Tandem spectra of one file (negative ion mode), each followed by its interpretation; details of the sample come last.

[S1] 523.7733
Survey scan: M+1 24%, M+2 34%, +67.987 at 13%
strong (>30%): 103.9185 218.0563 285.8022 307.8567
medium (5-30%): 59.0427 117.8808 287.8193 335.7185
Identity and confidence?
Reads as inorganic or metal-containing ion. Confidence 0.65. tR 1.2 min. Collision energy 40.

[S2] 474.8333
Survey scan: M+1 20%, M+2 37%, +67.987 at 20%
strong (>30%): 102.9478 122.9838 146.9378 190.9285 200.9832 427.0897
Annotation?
Reads as inorganic or metal-containing ion. Confidence 0.65. tR 1.2 min. Collision energy 40.

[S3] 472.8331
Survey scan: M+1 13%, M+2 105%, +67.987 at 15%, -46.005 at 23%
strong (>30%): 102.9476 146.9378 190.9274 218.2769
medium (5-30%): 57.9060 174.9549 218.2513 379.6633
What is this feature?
Reads as inorganic or metal-containing ion. Confidence 0.65. tR 1.2 min. Collision energy 40.

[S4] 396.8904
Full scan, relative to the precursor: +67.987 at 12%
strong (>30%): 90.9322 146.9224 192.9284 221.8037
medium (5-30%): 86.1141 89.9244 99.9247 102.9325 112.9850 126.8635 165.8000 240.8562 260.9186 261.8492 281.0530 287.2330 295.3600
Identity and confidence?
Reads as inorganic or metal-containing ion. Confidence 0.65. tR 1.2 min. Collision energy 40.

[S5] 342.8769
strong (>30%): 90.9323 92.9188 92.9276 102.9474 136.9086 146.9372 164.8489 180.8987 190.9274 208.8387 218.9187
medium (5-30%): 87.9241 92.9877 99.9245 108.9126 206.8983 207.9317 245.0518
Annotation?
Reads as inorganic or metal-containing ion. Confidence 0.80. The spectrum may be mixed. tR 1.2 min. Collision energy 40.

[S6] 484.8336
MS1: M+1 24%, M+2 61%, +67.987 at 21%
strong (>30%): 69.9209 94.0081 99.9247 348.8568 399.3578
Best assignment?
Reads as inorganic or metal-containing ion. Confidence 0.65. tR 1.2 min. Collision energy 40.

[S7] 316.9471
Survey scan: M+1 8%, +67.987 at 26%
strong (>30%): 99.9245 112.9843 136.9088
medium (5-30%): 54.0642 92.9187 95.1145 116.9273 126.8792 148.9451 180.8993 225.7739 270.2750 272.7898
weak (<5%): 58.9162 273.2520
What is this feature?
Reads as inorganic or metal-containing ion. Confidence 0.80. tR 1.2 min. Collision energy 40.

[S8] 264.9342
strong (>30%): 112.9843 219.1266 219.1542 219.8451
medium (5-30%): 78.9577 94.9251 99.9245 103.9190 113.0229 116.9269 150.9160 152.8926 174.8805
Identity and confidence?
Reads as inorganic or metal-containing ion. Confidence 0.80. The spectrum may be mixed. tR 1.2 min. Collision energy 40.

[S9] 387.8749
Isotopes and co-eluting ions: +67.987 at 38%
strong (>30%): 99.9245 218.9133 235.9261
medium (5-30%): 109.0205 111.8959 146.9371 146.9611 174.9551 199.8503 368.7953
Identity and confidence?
Reads as inorganic or metal-containing ion. Confidence 0.65. tR 1.2 min. Collision energy 40.

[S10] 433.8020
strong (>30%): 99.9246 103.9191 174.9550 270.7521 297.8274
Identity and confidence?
Reads as inorganic or metal-containing ion. Confidence 0.65. The spectrum may be mixed. tR 1.2 min. Collision energy 40.

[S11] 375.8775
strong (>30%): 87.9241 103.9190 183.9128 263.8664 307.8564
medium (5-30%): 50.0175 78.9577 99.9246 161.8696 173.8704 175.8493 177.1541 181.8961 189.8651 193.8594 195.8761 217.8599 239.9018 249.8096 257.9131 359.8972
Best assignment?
Reads as inorganic or metal-containing ion. Confidence 0.80. The spectrum may be mixed. tR 1.3 min. Collision energy 40.

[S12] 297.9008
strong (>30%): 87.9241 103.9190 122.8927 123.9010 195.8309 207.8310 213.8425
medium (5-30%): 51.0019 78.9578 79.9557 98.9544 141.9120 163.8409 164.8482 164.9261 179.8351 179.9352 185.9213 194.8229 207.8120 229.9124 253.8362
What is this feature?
Reads as inorganic or metal-containing ion. Confidence 0.80. The spectrum may be mixed. tR 1.3 min. Collision energy 40.

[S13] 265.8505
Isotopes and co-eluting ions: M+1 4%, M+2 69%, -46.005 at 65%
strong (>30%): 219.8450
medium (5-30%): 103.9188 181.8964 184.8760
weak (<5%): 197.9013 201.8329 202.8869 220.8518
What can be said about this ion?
Reads as inorganic or metal-containing ion. Confidence 0.80. tR 1.3 min. Collision energy 40.

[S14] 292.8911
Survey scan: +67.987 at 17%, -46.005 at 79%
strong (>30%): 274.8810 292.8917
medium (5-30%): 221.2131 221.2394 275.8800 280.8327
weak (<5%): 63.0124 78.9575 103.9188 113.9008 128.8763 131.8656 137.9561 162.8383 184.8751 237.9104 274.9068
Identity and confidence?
Reads as inorganic or metal-containing ion. Confidence 0.80. tR 1.3 min. Collision energy 40.

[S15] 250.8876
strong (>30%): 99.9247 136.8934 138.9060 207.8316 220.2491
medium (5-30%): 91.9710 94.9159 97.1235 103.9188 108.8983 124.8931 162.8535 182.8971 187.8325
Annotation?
Reads as inorganic or metal-containing ion. Confidence 0.80. The spectrum may be mixed. tR 1.3 min. Collision energy 40.

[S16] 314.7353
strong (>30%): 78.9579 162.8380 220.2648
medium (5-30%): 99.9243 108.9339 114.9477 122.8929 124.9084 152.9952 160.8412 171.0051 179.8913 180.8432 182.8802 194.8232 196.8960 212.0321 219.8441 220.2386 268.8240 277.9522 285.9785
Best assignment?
Reads as inorganic or metal-containing ion. Confidence 0.65. tR 1.3 min. Collision energy 40.

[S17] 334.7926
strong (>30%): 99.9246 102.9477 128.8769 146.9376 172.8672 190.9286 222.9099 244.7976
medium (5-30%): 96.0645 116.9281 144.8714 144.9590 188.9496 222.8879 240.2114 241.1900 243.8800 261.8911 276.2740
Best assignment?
Reads as inorganic or metal-containing ion. Confidence 0.80. The spectrum may be mixed. tR 1.3 min. Collision energy 40.

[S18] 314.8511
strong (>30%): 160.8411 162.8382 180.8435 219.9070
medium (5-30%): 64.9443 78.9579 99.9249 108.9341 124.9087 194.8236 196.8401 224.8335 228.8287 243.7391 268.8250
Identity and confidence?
Reads as inorganic or metal-containing ion. Confidence 0.65. The spectrum may be mixed. tR 1.4 min. Collision energy 40.

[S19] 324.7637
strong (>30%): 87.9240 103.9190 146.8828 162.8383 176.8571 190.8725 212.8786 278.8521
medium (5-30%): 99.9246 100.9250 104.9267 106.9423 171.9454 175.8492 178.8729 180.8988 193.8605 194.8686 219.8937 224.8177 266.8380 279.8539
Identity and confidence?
Reads as inorganic or metal-containing ion. Confidence 0.80. The spectrum may be mixed. tR 1.4 min. Collision energy 40.

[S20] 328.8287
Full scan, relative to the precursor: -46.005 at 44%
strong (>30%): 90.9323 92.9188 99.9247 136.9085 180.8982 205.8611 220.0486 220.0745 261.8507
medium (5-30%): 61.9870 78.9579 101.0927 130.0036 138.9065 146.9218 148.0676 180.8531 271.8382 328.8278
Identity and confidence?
Reads as inorganic or metal-containing ion. Confidence 0.65. tR 1.4 min. Collision energy 40.

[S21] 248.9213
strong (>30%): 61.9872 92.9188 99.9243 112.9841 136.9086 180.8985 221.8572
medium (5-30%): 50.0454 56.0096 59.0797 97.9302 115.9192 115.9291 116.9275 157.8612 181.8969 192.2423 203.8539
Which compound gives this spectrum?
Reads as inorganic or metal-containing ion. Confidence 0.80. The spectrum may be mixed. tR 1.4 min. Collision energy 40.

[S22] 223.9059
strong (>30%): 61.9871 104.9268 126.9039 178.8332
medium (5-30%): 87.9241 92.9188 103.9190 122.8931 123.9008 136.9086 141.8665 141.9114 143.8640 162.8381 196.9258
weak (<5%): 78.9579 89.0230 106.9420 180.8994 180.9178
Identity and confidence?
Reads as inorganic or metal-containing ion. Confidence 0.80. tR 1.4 min. Collision energy 40.

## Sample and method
Organism or sample type: Edwardsiella tarda
Mass spectrometer: Agilent 6470A
Treatment: exogenous L-arginine
Time: 5 h
Strain: ATCC 15947
Material: Bacterial cells
Medium: M9 minimal medium
Run details: sample source: Wild-type
Data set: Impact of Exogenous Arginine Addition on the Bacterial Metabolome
